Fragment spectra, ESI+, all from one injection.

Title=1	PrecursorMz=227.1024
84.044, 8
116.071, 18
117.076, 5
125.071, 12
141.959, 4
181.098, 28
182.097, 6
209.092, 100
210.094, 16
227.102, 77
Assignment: [M+H]+ of C10H14N2O4; a weak lead is Cyclo(Pro-Glu), O=C(O)CCC1NC(=O)C2CCCN2C1=O or something close to it. Class: Carboxylic acids and derivatives. A better scan would help confirm this. Retention time: 1.9 min.
Candidates for C10H14N2O4 [M+H]+, with the chance of each: Cyclo(Pro-Glu), O=C(O)CCC1NC(=O)C2CCCN2C1=O 58% | PyroGlu-Pro, O=C1CCC(C(=O)N2CCCC2C(=O)O)N1 3% | other 39%

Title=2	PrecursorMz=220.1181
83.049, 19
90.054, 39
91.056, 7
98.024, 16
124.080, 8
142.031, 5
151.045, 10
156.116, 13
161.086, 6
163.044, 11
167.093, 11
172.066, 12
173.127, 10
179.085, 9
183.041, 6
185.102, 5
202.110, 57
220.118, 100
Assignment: Ion formula C9H18NO5+; adduct and structure open. Retention time: 1.9 min.

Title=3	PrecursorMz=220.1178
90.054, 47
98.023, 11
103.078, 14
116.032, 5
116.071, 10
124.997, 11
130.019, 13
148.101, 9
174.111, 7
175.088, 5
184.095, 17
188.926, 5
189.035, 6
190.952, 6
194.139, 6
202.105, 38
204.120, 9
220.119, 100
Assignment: Ion formula C9H18NO5+; adduct and structure open. A better scan would help confirm this. Retention time: 1.9 min.

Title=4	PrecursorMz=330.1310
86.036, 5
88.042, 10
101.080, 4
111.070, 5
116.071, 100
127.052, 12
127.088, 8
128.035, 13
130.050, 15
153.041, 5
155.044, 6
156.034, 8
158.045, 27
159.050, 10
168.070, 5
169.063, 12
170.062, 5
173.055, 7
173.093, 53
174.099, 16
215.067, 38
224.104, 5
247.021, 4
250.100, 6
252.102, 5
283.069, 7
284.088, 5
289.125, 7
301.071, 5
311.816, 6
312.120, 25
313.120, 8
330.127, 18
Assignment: Ion C13H20N3O7+, likely [M+H]+ of C13H19N3O7; structure open. A better scan would help confirm this. Retention time: 1.9 min.
Candidates for C13H19N3O7 [M+H]+, with the chance of each: CC(=O)NC(CC(=O)O)C(=O)NCC(=O)N1CCCC1C(=O)O (in silico) 19% | other 81%

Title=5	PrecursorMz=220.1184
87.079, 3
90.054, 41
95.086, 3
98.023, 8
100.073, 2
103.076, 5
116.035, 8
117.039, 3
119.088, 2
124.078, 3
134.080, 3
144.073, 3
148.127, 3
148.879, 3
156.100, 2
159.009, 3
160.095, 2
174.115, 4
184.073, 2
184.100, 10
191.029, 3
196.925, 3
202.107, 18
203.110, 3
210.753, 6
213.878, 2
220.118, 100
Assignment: [M+H]+ of C9H17NO5, probably pantothenic acid, CC(C)(CO)C(O)C(=O)NCCC(=O)O. Class: Organooxygen compounds. A better scan would help confirm this. Retention time: 1.9 min.
Candidates for C9H17NO5 [M+H]+, with the chance of each: pantothenic acid, CC(C)(CO)C(O)C(=O)NCCC(=O)O 87% | other 13%

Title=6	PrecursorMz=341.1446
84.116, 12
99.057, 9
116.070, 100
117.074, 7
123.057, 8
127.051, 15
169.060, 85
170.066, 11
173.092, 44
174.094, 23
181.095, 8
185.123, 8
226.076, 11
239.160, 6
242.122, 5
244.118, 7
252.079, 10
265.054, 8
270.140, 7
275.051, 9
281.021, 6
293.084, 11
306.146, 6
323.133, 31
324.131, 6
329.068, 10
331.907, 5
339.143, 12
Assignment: Losses from the precursor: H2O to 323.133. By mass alone: 173.092 C7H13N2O3+, 169.060 C7H9N2O3+, 116.070 C5H10NO2+. Retention time: 1.9 min.

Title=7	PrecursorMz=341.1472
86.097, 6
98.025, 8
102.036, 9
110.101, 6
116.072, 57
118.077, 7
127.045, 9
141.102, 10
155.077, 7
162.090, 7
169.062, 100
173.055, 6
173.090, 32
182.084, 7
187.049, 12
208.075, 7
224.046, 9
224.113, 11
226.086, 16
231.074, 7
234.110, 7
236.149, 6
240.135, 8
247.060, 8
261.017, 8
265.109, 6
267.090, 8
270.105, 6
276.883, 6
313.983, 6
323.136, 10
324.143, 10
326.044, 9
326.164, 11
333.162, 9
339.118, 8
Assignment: Losses from the precursor: H2O to 323.136. By mass alone: 173.055 C6H9N2O4+, 116.072 C5H10NO2+, 86.097 C5H12N+. Retention time: 2.0 min.

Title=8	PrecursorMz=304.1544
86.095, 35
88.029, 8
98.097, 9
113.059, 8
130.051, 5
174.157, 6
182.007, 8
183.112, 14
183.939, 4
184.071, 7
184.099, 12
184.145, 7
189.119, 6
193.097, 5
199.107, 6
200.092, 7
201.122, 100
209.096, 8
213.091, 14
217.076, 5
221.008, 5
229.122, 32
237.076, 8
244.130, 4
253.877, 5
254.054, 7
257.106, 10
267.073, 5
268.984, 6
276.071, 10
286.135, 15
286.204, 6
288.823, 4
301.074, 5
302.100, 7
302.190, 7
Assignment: Fragment formulas: 229.122 C15H17O2+, 213.091 C14H13O2+, 209.096 C15H13O+, 98.097 C6H12N+. Ion C17H22NO4+, likely [M+H]+ of C17H21NO4; structure open. Much of the strong signal is not assigned to this ion. Retention time: 2.0 min.

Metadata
Sample origin: Homo sapiens
MS platform: maXis
Study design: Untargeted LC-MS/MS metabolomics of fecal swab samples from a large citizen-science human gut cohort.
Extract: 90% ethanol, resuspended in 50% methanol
Material: feces
Clinical group: unhealthy (not otherwise specified)
Title: AmericanGut3K dataset
